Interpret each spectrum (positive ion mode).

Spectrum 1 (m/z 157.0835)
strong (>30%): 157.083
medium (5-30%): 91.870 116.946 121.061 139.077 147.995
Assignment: The ion is C6H14NaO3+. Another ion of the same compound would help confirm this. Observed at 0.8 min.

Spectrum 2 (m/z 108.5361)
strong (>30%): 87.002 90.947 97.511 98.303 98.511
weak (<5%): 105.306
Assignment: Reads as inorganic or metal-containing ion. A better scan would help confirm this. Observed at 1.6 min.

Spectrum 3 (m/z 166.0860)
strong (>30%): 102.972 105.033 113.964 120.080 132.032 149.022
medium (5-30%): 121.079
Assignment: C9H12NO2+; most likely C9H11NO2 as [M+H]+. No structure assigned. Observed at 0.8 min.

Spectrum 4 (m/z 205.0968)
strong (>30%): 188.070 [C11H10NO2+ loss of NH3]
medium (5-30%): 117.072 118.065 [C8H8N+ from *c1c[nH]c2ccccc12] 132.080 [C9H10N+ from *Cc1c[nH]c2ccccc12] 134.140 142.061 143.105 144.039 144.077 146.060 [C9H8NO+ loss of C2H5NO] 148.978 159.091 [C10H11N2+ tryptophan immonium] 159.130 159.966 169.027 170.052 171.127 181.949 184.965 189.072
weak (<5%): 187.113 188.106
Assignment: Likely Tryptophan, NC(Cc1c[nH]c2ccccc12)C(=O)O (C11H12N2O2, [M+H]+). Likely class: Indoles and derivatives. Observed at 1.3 min.
Structure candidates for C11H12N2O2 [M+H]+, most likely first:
  0.87 Tryptophan, NC(Cc1c[nH]c2ccccc12)C(=O)O
  0.13 not listed

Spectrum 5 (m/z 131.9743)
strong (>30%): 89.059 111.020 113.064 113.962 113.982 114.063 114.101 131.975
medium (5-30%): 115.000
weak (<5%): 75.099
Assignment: Reads as inorganic or metal-containing ion. A better scan would help confirm this. Observed at 1.4 min.

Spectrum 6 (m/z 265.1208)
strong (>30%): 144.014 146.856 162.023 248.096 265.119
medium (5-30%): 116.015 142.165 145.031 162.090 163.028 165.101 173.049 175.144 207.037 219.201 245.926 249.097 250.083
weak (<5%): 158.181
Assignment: Tentative composition C10H21N2O4S+. Observed at 1.0 min.

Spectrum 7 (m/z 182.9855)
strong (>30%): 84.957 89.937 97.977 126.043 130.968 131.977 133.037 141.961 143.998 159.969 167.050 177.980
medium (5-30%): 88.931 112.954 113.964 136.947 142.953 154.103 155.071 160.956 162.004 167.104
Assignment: Reads as inorganic or metal-containing ion. A better scan would help confirm this. Observed at 0.9 min.

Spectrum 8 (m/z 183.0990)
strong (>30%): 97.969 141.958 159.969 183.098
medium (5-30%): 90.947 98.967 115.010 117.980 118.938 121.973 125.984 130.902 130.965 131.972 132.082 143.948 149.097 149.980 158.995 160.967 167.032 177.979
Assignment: Reads as inorganic or metal-containing ion. A better scan would help confirm this. Observed at 1.5 min.

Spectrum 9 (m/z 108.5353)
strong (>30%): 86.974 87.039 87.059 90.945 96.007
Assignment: Reads as inorganic or metal-containing ion. A better scan would help confirm this. Observed at 1.4 min.

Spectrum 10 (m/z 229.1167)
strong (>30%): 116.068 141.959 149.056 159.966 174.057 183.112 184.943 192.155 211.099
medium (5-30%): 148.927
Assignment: The ion is C10H17N2O4+. A better scan would help confirm this. Much of the strong signal is not assigned to this ion. Observed at 1.7 min.

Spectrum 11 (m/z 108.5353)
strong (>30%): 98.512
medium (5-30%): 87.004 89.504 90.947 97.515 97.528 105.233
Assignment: Reads as inorganic or metal-containing ion. A better scan would help confirm this. Observed at 1.3 min.

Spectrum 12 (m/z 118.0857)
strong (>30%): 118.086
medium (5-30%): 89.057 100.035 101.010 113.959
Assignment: Tentative composition C5H12NO2+. A better scan would help confirm this. Observed at 1.0 min.

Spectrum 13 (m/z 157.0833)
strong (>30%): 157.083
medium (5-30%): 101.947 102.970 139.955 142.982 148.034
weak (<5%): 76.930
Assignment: The ion is C6H14NaO3+. Another ion of the same compound would help confirm this. Observed at 1.4 min.

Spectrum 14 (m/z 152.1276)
strong (>30%): 117.091 [C6H13O2+ loss of H2O + NH3] 135.101 [C6H15O3+ loss of NH3]
medium (5-30%): 98.986 99.081 [C6H11O+ loss of 2 H2O + NH3] 105.052 107.085 125.004 126.149 127.003 133.952 134.004 134.963 135.000 135.819 135.842 135.944 136.952 137.142 152.129 [C6H18NO3+ (precursor)]
weak (<5%): 107.130 118.034
Assignment: C6H18NO3+; most likely C6H14O3 as [M+NH4]+. No structure assigned. A better scan would help confirm this. Observed at 0.9 min.
Structure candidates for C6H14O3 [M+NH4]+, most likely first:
  0.19 2-(2-Ethoxyethoxy)ethanol, CCOCCOCCO
  0.04 1,1'-oxydi-2-propanol, CC(O)COCC(C)O
  0.03 3-(3-hydroxypropoxy)propan-1-ol, OCCCOCCCO
  0.74 not listed

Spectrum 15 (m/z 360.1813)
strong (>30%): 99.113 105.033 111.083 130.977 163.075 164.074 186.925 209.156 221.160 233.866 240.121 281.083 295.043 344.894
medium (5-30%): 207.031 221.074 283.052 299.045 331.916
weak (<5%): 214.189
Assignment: Tentative composition C20H26NO5+. A better scan would help confirm this. Much of the strong signal is not assigned to this ion. Observed at 1.3 min.

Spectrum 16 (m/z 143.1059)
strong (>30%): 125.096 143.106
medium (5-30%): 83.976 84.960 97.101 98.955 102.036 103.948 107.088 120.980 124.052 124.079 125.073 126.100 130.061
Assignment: Tentative composition C8H15O2+. Observed at 1.6 min.

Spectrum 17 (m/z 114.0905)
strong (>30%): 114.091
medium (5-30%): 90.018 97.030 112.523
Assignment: Tentative composition C6H12NO+. A better scan would help confirm this. Observed at 1.2 min.

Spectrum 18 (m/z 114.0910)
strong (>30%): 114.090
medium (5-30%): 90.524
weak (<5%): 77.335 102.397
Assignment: Tentative composition C6H12NO+. A better scan would help confirm this. Observed at 1.2 min.

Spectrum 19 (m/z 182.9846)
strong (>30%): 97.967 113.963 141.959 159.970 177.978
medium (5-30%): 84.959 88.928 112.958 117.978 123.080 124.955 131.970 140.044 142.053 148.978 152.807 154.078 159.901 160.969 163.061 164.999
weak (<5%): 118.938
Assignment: Reads as inorganic or metal-containing ion. Observed at 1.5 min.

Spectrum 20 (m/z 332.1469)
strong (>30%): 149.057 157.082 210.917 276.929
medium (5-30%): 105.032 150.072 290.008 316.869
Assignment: Tentative composition C18H22NO5+. A better scan would help confirm this. Much of the strong signal is not assigned to this ion. Observed at 1.2 min.

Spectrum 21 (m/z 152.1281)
strong (>30%): 135.102 [C6H15O3+ loss of NH3]
medium (5-30%): 89.057 98.083 106.994 117.093 124.050 135.162 152.129 [C6H18NO3+ (precursor)]
Assignment: C6H18NO3+; most likely C6H14O3 as [M+NH4]+. No structure assigned. A better scan would help confirm this. Observed at 1.4 min.
Structure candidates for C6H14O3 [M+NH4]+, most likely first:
  0.12 1,1'-oxydi-2-propanol, CC(O)COCC(C)O
  0.09 2-(2-Ethoxyethoxy)ethanol, CCOCCOCCO
  0.79 not listed

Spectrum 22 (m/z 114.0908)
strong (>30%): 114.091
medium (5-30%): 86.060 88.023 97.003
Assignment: C6H12NO+; most likely C6H11NO as [M+H]+. No structure assigned. Observed at 1.5 min.

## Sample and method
Organism or sample type: Homo sapiens
Instrument: maXis
Run details: material: skin swab, Armpit; treatment: personal products resumed; method: C18 positive ESI, maXis Q-TOF; time: week 8; clinical group: healthy
Data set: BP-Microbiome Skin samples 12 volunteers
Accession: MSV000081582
